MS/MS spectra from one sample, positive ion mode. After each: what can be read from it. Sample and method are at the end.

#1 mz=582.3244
70.069 10
84.081 10 C5H10N+
129.102 100 C6H13N2O+
167.079 22
169.132 10
180.076 15 C8H10N3O2+
181.092 7 C4H13N4O4+
215.138 90 C10H19N2O3+
217.149 11
222.119 8 C6H16N5O4+
226.160 11
230.104 9
240.129 37 C6H18N5O5+
241.144 14
244.133 12
254.149 10 C12H20N3O3+
294.088 7
343.237 21
351.165 42
368.191 19
549.295 8
582.327 70 C26H44N7O8+ (precursor)
Call: C26H44N7O8+; most likely C26H43N7O8 as [M+H]+. No structure assigned. (p = 0.90). Elutes at 1.8 min.
Ranked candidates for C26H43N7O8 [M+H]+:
CC(C)C(NC(=O)C1CCCN1C(=O)C(CCCCN)NC(=O)C(CCC(N)=O)NC(=O)C1CCC(=O)N1)C(=O)O (in silico): 0.17
none of these: 0.83

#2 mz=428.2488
70.064 8 C4H8N+
86.096 6 C5H12N+
87.096 4
110.067 4
113.070 3
130.050 7 C5H8NO3+
147.077 54 C5H11N2O3+
148.065 5
157.132 16
183.141 4
209.066 3
211.145 3
217.116 8
227.104 16 C10H15N2O4+
229.148 4
244.129 100 C10H18N3O4+ (C9H16N2O2 lost)
245.134 11
247.126 4
253.134 4 C16H17N2O+ (C3H17N3O5 lost)
337.116 4
358.149 4
370.939 3
Call: C19H34N5O6+; most likely C19H33N5O6 as [M+H]+. No structure assigned. A better scan would help confirm this. (p = 0.85). Elutes at 1.9 min.
Ranked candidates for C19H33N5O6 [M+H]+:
CCC(C)C(NC(=O)C(C)N)C(=O)N1CCCC1C(=O)NC(CCC(N)=O)C(=O)O (in silico): 0.11
CC(C)CC(NC(=O)C(C)N)C(=O)N1CCCC1C(=O)NC(CCC(N)=O)C(=O)O (in silico): 0.07
none of these: 0.82

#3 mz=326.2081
70.066 4 C4H8N+
86.112 3
116.076 12
122.984 3
126.049 4
163.024 5
168.109 3
172.041 3
180.118 3
185.171 4
190.038 4
193.080 4
197.140 3
198.093 4 C13H12NO+ (C3H16N2O3 lost)
199.105 4
211.136 3
213.124 100 C10H17N2O3+ (C6H11NO lost)
214.125 10
229.156 3
231.121 3
285.290 3
316.118 4
Call: C16H28N3O4+; most likely C16H27N3O4 as [M+H]+. No structure assigned. (p = 0.80). Elutes at 1.9 min.
Ranked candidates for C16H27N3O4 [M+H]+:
Ile-Pro-Pro, CCC(C)C(N)C(=O)N1CCCC1C(=O)N1CCCC1C(=O)O: 0.38
Leu-Pro-Pro, CC(C)CC(N)C(=O)N1CCCC1C(=O)N1CCCC1C(=O)O: 0.27
none of these: 0.35

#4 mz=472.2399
70.066 17 C4H8N+
83.066 11
102.051 9
118.088 16 C5H12NO2+
180.111 47
181.098 68 C9H13N2O2+
182.099 15
183.112 32 C9H15N2O2+
199.103 18 C4H15N4O5+
208.108 74 C10H14N3O2+
209.096 34 C15H13O+
211.113 10 C15H15O+
227.108 16 C15H15O2+
229.118 100 C10H17N2O4+
244.128 10 C10H18N3O4+
247.129 15 C10H19N2O5+
338.138 18
344.180 13
355.160 36 C15H23N4O6+ (C5H11NO2 lost)
356.161 16
454.229 35 C20H32N5O7+ (H2O lost)
455.225 16
Call: C20H34N5O8+; most likely C20H33N5O8 as [M+H]+. No structure assigned. A better scan would help confirm this. (p = 0.85). Elutes at 1.9 min.

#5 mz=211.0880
70.053 7
86.094 6
98.058 6
107.052 6
111.073 5
122.071 7
123.055 7 C6H7N2O+ (C7H4 lost)
141.056 8
142.041 6
153.057 7
163.057 7
168.069 100
169.069 24
181.068 7
183.092 71 C12H11N2+ (CO lost)
184.092 7
193.080 5
194.122 7
196.067 24
197.079 5
200.078 5
211.086 84 C13H11N2O+ (precursor)
Call: [M+H]+ of C13H10N2O, probably Pyocyanin, C[n+]1c2ccccc2nc2c([O-])cccc21. Likely class: Diazanaphthalenes. (p = 0.85). Elutes at 1.9 min.
Ranked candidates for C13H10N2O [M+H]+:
Pyocyanin, C[n+]1c2ccccc2nc2c([O-])cccc21: 0.85
none of these: 0.15

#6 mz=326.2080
70.066 7 C4H8N+
82.067 4
86.100 7
116.074 15
146.027 4
152.136 4
175.114 4
177.054 5 C10H9O3+ (C6H19N3O lost)
179.084 4 C14H11+ (C2H17N3O4 lost)
183.153 12
184.152 7
185.096 5 C13H13O+ (C3H15N3O3 lost)
186.138 5
195.100 4
211.145 4 C11H19N2O2+ (C5H9NO2 lost)
213.125 100
214.124 7 C14H16NO+ (C2H12N2O3 lost)
244.169 5
265.170 4
283.169 4
296.103 4
314.127 4
Call: [M+H]+ of C16H27N3O4; a weak lead is Ile-Pro-Pro, CCC(C)C(N)C(=O)N1CCCC1C(=O)N1CCCC1C(=O)O or something close to it. (p = 0.51). Elutes at 1.9 min.
Ranked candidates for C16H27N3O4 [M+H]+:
Ile-Pro-Pro, CCC(C)C(N)C(=O)N1CCCC1C(=O)N1CCCC1C(=O)O: 0.34
Leu-Pro-Pro, CC(C)CC(N)C(=O)N1CCCC1C(=O)N1CCCC1C(=O)O: 0.30
none of these: 0.36

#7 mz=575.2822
70.065 19 C4H8N+
84.083 9
98.057 6
120.085 24
147.076 7 C5H11N2O3+
181.137 7
187.105 8
198.126 12 C14H16N+
216.100 9
217.136 43 C13H17N2O+
218.136 11
226.120 24
227.121 8
234.108 10 C8H16N3O5+
245.127 48
313.151 10
314.133 6
315.722 6
323.174 9
331.164 22
332.152 10
428.211 100
Call: Likely NC(=O)CCC(NC(=O)C1CCCN1C(=O)C1CCCN1C(=O)C(N)Cc1ccccc1)C(=O)NC(CO)C(=O)O or a close isomer (C27H38N6O8, [M+H]+). (p = 0.71). Elutes at 1.9 min.
Ranked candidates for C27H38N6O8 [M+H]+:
NC(=O)CCC(NC(=O)C1CCCN1C(=O)C1CCCN1C(=O)C(N)Cc1ccccc1)C(=O)NC(CO)C(=O)O: 0.71
none of these: 0.29

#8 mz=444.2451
70.064 5 C4H8N+
113.036 5 C4H5N2O2+
130.054 5
141.104 5 C7H13N2O+
147.076 25 C5H11N2O3+
156.029 6
169.127 6
173.054 5
173.126 17
184.120 8 C7H14N5O+
185.094 5 C8H13N2O3+
185.165 6 C10H21N2O+
186.138 6
202.126 5
213.115 13
215.134 8
227.106 19 C15H15O2+
230.116 33 C14H16NO2+
231.103 25 C14H15O3+
232.109 5 C12H14N3O2+
244.131 100
245.132 11
Call: C19H34N5O7+; most likely C19H33N5O7 as [M+H]+. No structure assigned. A better scan would help confirm this. (p = 0.79). Elutes at 1.9 min.
Ranked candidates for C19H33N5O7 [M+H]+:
CC(C)C(NC(=O)C1CCCN1C(=O)C(NC(=O)C(N)CCC(N)=O)C(C)O)C(=O)O (in silico): 0.10
none of these: 0.90

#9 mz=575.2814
115.089 14
120.083 54
183.149 16 C10H19N2O+
191.093 15
195.106 20
199.088 14 C12H11N2O+
213.121 31 C5H17N4O5+
216.103 29 C13H14NO2+
217.132 89
226.117 15 C10H16N3O3+
227.124 14
230.117 16 C14H16NO2+
234.108 13 C8H16N3O5+
244.128 49 C10H18N3O4+
245.129 76 C14H17N2O2+
323.175 17
331.161 94 C13H23N4O6+
332.175 15
341.195 13
428.216 100
429.213 35
430.221 20
Call: [M+H]+ of C27H38N6O8; a weak lead is NC(=O)CCC(NC(=O)C1CCCN1C(=O)C1CCCN1C(=O)C(N)Cc1ccccc1)C(=O)NC(CO)C(=O)O or something close to it. A better scan would help confirm this. (p = 0.61). Elutes at 2.0 min.
Ranked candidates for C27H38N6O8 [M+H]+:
NC(=O)CCC(NC(=O)C1CCCN1C(=O)C1CCCN1C(=O)C(N)Cc1ccccc1)C(=O)NC(CO)C(=O)O: 0.61
none of these: 0.39

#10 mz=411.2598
72.084 3
116.069 7
144.064 2
171.150 12 C9H19N2O+
199.141 3
213.123 100 C10H17N2O3+ (C10H18N2O2 lost)
214.124 10
356.678 2
Call: Likely CC(C)C(N)C(=O)NC(C(=O)N1CCCC1C(=O)N1CCCC1C(=O)O)C(C)C or a close isomer (C20H34N4O5, [M+H]+). (p = 0.76). Elutes at 2.0 min.
Ranked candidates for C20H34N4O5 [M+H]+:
CC(C)C(N)C(=O)NC(C(=O)N1CCCC1C(=O)N1CCCC1C(=O)O)C(C)C: 0.76
none of these: 0.24

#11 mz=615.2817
129.102 27 C6H13N2O+
205.094 6
215.141 5
222.130 6
229.153 8 C11H21N2O3+
230.120 10
240.132 16
247.112 100
248.116 14
249.107 10
258.107 9
286.141 8
351.166 9
357.220 6
358.154 12
368.150 9
369.170 13
376.153 5
386.163 5
466.223 8
596.288 6
615.273 6
Call: C26H43N6O9S+; most likely C26H42N6O9S as [M+H]+. No structure assigned. A better scan would help confirm this. (p = 0.89). Elutes at 2.0 min.
Ranked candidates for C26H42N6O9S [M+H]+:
CSCCC(NC(=O)C1CCCN1C(=O)C(CCC(=O)O)NC(=O)C(CCCCN)NC(=O)C1CCC(=O)N1)C(=O)O (in silico): 0.19
none of these: 0.81

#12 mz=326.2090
70.065 11 C4H8N+
86.096 13 C5H12N+
110.074 2
116.072 17 C5H10NO2+
183.148 8 C10H19N2O+ (C6H9NO3 lost)
213.123 100 C10H17N2O3+ (C6H11NO lost)
214.129 12
215.129 3
Call: [M+H]+ of C16H27N3O4; a weak lead is Ile-Pro-Pro, CCC(C)C(N)C(=O)N1CCCC1C(=O)N1CCCC1C(=O)O or something close to it. (p = 0.51). Elutes at 2.1 min.
Ranked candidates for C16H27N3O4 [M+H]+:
Ile-Pro-Pro, CCC(C)C(N)C(=O)N1CCCC1C(=O)N1CCCC1C(=O)O: 0.32
Leu-Pro-Pro, CC(C)CC(N)C(=O)N1CCCC1C(=O)N1CCCC1C(=O)O: 0.26
none of these: 0.42

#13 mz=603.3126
112.109 2
136.076 8 C8H10NO+
147.076 12 C5H11N2O3+
155.082 5 C7H11N2O2+
169.133 13 C9H17N2O+
197.131 24 C15H17+
216.097 2
233.130 6
244.130 100 C10H18N3O4+
245.137 8
246.135 4
261.125 12
285.182 2
325.100 2
327.180 3
358.172 5
360.188 9
407.201 2
477.195 2
489.219 3
504.241 6 C24H34N5O7+ (C5H9NO lost)
603.317 2 C29H43N6O8+ (precursor)
Call: Likely CC(C)C(N)C(=O)N1CCCC1C(=O)NC(Cc1ccc(O)cc1)C(=O)N1CCCC1C(=O)NC(CCC(N)=O)C(=O)O or a close isomer (C29H42N6O8, [M+H]+). Likely class: Polypeptides. A better scan would help confirm this. (p = 0.73). Elutes at 2.1 min.
Ranked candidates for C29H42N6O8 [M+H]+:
CC(C)C(N)C(=O)N1CCCC1C(=O)NC(Cc1ccc(O)cc1)C(=O)N1CCCC1C(=O)NC(CCC(N)=O)C(=O)O: 0.73
none of these: 0.27

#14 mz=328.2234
70.066 17 C4H8N+
72.082 15 C4H10N+
86.095 68 C5H12N+
116.071 44 C5H10NO2+
129.109 10
169.130 13
180.112 15 C9H14N3O+ (C7H16O3 lost)
181.094 20
183.155 46
185.162 89
191.031 12
208.102 31
209.100 10
213.124 100 C10H17N2O3+ (C6H13NO lost)
214.126 16
215.143 15 C15H19O+ (CH11N3O3 lost)
217.110 10
229.153 43 C11H21N2O3+ (C5H9NO lost)
276.163 20
318.127 10
321.193 19
322.183 15
Call: C16H30N3O4+; most likely C16H29N3O4 as [M+H]+. No structure assigned. (p = 0.72). Elutes at 2.1 min.
Ranked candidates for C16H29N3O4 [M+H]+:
Ile-Val-Pro, CCC(C)C(N)C(=O)NC(C(=O)N1CCCC1C(=O)O)C(C)C: 0.15
Leu-Val-Pro, CC(C)CC(N)C(=O)NC(C(=O)N1CCCC1C(=O)O)C(C)C: 0.14
Val-Ile-Pro, CCC(C)C(NC(=O)C(N)C(C)C)C(=O)N1CCCC1C(=O)O: 0.10
Val-Leu-Pro, CC(C)CC(NC(=O)C(N)C(C)C)C(=O)N1CCCC1C(=O)O: 0.07
none of these: 0.54

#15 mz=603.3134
130.051 4
136.075 7 C8H10NO+
147.077 15 C5H11N2O3+
169.134 7 C9H17N2O+
170.136 2
197.129 22 C10H17N2O2+
217.082 2
227.104 5
233.128 5 C13H17N2O2+
244.130 100 C10H18N3O4+
245.131 9
261.122 6
262.126 3
326.172 2
360.195 4
407.188 11
408.201 2
504.235 7 C25H34N3O8+ (C4H9N3 lost)
603.313 7 C29H43N6O8+ (precursor)
Call: Likely CC(C)C(N)C(=O)N1CCCC1C(=O)NC(Cc1ccc(O)cc1)C(=O)N1CCCC1C(=O)NC(CCC(N)=O)C(=O)O or a close isomer (C29H42N6O8, [M+H]+). Likely class: Polypeptides. (p = 0.77). Elutes at 2.1 min.
Ranked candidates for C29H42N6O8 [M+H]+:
CC(C)C(N)C(=O)N1CCCC1C(=O)NC(Cc1ccc(O)cc1)C(=O)N1CCCC1C(=O)NC(CCC(N)=O)C(=O)O: 0.77
none of these: 0.23

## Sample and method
Species: Pseudomonas aeruginosa
Instrument: microTOF LC
Extract: ethyl acetate/methanol
Genotype: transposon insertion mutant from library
Strain: PA14
Dataset: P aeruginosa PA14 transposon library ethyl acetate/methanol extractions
